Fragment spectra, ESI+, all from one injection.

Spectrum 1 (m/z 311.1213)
{"peaks": [[303.6971, 12], [294.0959, 15, "C14H16NO6+"], [255.1417, 16], [213.1165, 19], [208.0654, 14], [202.0825, 15], [199.0702, 16, "C8H11N2O4+"], [184.0742, 13], [182.0811, 15, "C9H12NO3+"], [180.0838, 20], [169.0641, 19, "C12H9O+"], [167.0645, 13, "C4H11N2O5+"], [165.0522, 42], [156.0992, 22], [147.0431, 57, "C9H7O2+"], [146.9403, 13], [136.0750, 100, "C8H10NO+"], [126.0655, 13], [123.0444, 64, "C7H7O2+"], [120.0778, 29], [118.0161, 14], [102.0550, 13, "C4H8NO2+"]]}
Identity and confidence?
Ion C14H19N2O6+, likely [M+H]+ of C14H18N2O6; structure open. Confidence 0.80. Retention 0.6 min.
Ranked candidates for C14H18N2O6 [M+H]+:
Glutamyltyrosine, NC(CCC(=O)NC(Cc1ccc(O)cc1)C(=O)O)C(=O)O (45%)
alpha-Glutamyl-Tyrosine, NC(CCC(=O)O)C(=O)NC(Cc1ccc(O)cc1)C(=O)O (8%)
other (47%)

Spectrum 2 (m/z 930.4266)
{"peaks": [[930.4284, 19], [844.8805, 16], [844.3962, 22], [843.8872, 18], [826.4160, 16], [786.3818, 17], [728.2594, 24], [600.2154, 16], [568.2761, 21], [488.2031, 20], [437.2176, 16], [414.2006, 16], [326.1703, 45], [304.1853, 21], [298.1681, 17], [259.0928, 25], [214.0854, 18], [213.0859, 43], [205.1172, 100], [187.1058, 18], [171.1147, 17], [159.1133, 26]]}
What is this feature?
No formula scored well. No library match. Retention 3.4 min.

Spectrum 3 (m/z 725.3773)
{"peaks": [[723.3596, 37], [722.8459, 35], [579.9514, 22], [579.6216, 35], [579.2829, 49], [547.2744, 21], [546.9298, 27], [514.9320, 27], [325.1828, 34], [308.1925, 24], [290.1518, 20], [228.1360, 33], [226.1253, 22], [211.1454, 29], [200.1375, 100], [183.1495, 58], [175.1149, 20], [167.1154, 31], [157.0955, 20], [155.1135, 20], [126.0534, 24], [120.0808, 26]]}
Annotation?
Fragments with one fitting formula: 120.0808 C8H10N+. Often a marker: 120.0808 (phenylalanine immonium); isomers are possible. No formula scored well. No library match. Retention 4.4 min.

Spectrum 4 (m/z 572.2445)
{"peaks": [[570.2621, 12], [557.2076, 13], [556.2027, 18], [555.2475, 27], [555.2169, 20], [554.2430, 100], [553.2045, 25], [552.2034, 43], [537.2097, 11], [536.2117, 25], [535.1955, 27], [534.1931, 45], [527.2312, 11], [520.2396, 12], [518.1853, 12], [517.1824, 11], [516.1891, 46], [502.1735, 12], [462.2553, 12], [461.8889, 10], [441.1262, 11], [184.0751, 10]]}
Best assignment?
Neutral losses: NH3 to 555.2169, H2O + NH3 to 537.2097. No formula scored well. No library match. Retention 5.1 min.

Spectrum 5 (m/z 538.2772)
{"peaks": [[536.2394, 24], [520.2583, 18], [502.2566, 30], [500.1984, 10], [485.2544, 16], [484.2482, 46], [414.2685, 14], [413.2628, 33, "C24H38NaO4+"], [411.2634, 17], [396.2602, 11], [388.7188, 13], [377.2495, 15], [372.1251, 12], [359.2258, 11], [356.7011, 11], [271.1173, 11], [255.1751, 11], [196.0938, 14, "C8H15NNaO3+"], [152.0602, 11], [148.0040, 100, "C2H7NNaO3S+"], [143.0748, 13], [133.0834, 14]]}
Annotation?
[M+Na]+ of C26H45NO7S; a weak lead is Taurocholic acid, CC(CCC(=O)NCCS(=O)(=O)O)C1CCC2C3C(O)CC4CC(O)CCC4(C)C3CC(O)C12C or something close to it. Likely class: Steroids and steroid derivatives. Confidence 0.57. Retention 6.2 min.

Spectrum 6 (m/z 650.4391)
{"peaks": [[650.4350, 14, "C33H65NO9P+ precursor"], [590.3446, 6], [527.7828, 8], [486.0958, 7], [437.2105, 7], [397.1970, 7, "C17H34O8P+"], [365.9583, 6], [341.2432, 7], [317.9029, 7], [298.7372, 7], [289.1425, 6, "C17H21O4+"], [264.9753, 6], [219.9993, 6, "C6H7NO6P+"], [193.2005, 6], [185.0749, 15], [184.0731, 100], [153.9978, 8], [150.0886, 7], [141.0750, 7], [125.0016, 11], [111.1184, 7], [109.0990, 8]]}
Annotation?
Ion C33H65NO9P+, likely [M+H]+ of C33H64NO9P; structure open. Likely class: Glycerophospholipids. Confidence 0.76. Retention 10.0 min.

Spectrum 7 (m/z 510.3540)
{"peaks": [[371.3436, 10], [370.3412, 37], [369.3351, 100, "C23H45O3+"], [343.1992, 12], [341.3010, 15, "C21H41O3+"], [339.3425, 20], [338.3378, 29, "C22H44NO+"], [337.2053, 23], [320.1959, 12], [319.1916, 29], [309.1109, 9], [217.0044, 9], [198.0511, 9, "C5H13NO5P+"], [184.0687, 10], [175.1465, 13, "C13H19+"], [163.1494, 9], [156.0073, 11], [155.0117, 14], [142.0261, 21, "C2H9NO4P+"], [131.0000, 12], [109.0989, 14], [97.1032, 9]]}
Which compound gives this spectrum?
Best ion formula, uncertain: C25H53NO7P+. Likely class: Glycerophospholipids. Confidence 0.79. Retention 10.1 min.

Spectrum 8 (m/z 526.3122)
{"peaks": [[513.3523, 12], [479.3300, 13], [478.3255, 40], [428.0457, 12], [403.2049, 12, "C16H36O9P+"], [385.3672, 12], [354.3058, 22], [342.3083, 36], [341.3033, 100, "C21H41O3+"], [339.2188, 15], [337.2055, 20], [320.1923, 13], [319.1989, 16], [315.1906, 12, "C13H32O6P+"], [313.2101, 13, "C14H34O5P+"], [295.1955, 17], [293.1804, 12], [219.2048, 13], [184.0710, 38], [173.0159, 18], [155.0095, 18, "C3H8O5P+"], [111.1121, 12]]}
What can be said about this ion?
Tentatively the lipid LPS 18:0 (C24H48NO9P, [M+H]+). Confidence 0.59. Retention 11.3 min.

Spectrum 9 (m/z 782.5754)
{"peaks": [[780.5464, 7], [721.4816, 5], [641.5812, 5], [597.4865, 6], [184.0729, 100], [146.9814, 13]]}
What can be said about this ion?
Tentatively the lipid PC 36:4 (C44H80NO8P, [M+H]+). A better scan would help confirm this. Confidence 0.66. Retention 12.0 min.

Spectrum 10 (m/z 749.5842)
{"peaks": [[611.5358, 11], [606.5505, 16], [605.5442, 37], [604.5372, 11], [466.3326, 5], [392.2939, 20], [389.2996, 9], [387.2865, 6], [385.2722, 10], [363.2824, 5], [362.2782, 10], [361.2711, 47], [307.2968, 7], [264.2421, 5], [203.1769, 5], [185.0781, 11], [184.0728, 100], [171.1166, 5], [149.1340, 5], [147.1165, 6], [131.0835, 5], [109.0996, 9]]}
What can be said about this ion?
Fragments with one fitting formula: 171.1166 C13H15+, 147.1165 C11H15+. No formula scored well. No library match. Retention 14.1 min.

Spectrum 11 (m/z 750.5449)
{"peaks": [[613.5502, 35, "C41H73O3+"], [612.5419, 9], [611.5357, 17, "C41H71O3+"], [606.5468, 15], [605.5356, 7], [392.2915, 24], [389.3041, 22, "C25H41O3+"], [387.2907, 10], [385.2673, 8, "C18H42O6P+"], [364.2642, 14, "C25H34NO+"], [362.2774, 15], [361.2730, 100, "C23H37O3+"], [307.2960, 11, "C21H39O+"], [294.3146, 7, "C20H40N+"], [269.2289, 9], [203.1786, 11, "C15H23+"], [185.0744, 11], [184.0736, 89], [157.1013, 8, "C12H13+"], [145.0991, 9, "C11H13+"], [135.1150, 9, "C10H15+"], [129.0556, 8]]}
What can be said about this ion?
Best ion formula, uncertain: C43H77NO7P+. Likely class: Glycerophospholipids. Confidence 0.76. Retention 14.1 min.

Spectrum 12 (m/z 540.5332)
{"peaks": [[540.5254, 6], [538.5309, 7], [538.3840, 4], [522.5338, 5], [521.5197, 7], [520.5109, 4], [503.5026, 5], [502.5072, 5], [302.3069, 5], [301.2903, 5], [300.2904, 11, "C18H38NO2+"], [283.2842, 9], [282.2810, 25], [266.2829, 4, "C18H36N+"], [265.2714, 29], [264.2688, 100, "C18H34N+"], [256.2615, 11, "C16H34NO+"], [253.2645, 7], [252.2677, 9, "C17H34N+"], [222.2279, 5], [183.1143, 4], [143.1395, 4]]}
Identity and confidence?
Best ion formula, uncertain: C34H70NO3+. Confidence 0.52. Retention 14.3 min.

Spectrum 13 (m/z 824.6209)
{"peaks": [[820.6337, 8], [684.5877, 11, "C44H78NO4+"], [683.5873, 10], [681.5701, 12], [680.5657, 9, "C41H79NO4P+"], [640.5474, 9], [639.5811, 10, "C40H80O3P+"], [639.5354, 8, "C42H71O4+"], [605.5532, 8, "C39H73O4+"], [506.3559, 8, "C26H53NO6P+"], [502.3240, 8, "C26H49NO6P+"], [395.3511, 10, "C25H47O3+"], [341.3110, 12], [298.1220, 9, "C21H16NO+"], [278.2787, 10], [273.1104, 9], [201.1567, 11], [185.0762, 10], [184.0724, 100], [146.9823, 9, "C4H4O4P+"], [124.9990, 17, "C2H6O4P+"], [64.9953, 9]]}
Which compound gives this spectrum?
Best ion formula, uncertain: C47H87NO8P+. Retention 14.3 min.

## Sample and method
Source: Mus musculus
MS platform: maXis
Preparation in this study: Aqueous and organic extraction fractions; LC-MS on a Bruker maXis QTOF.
Extract: aqueous
Title: Mouse dataset
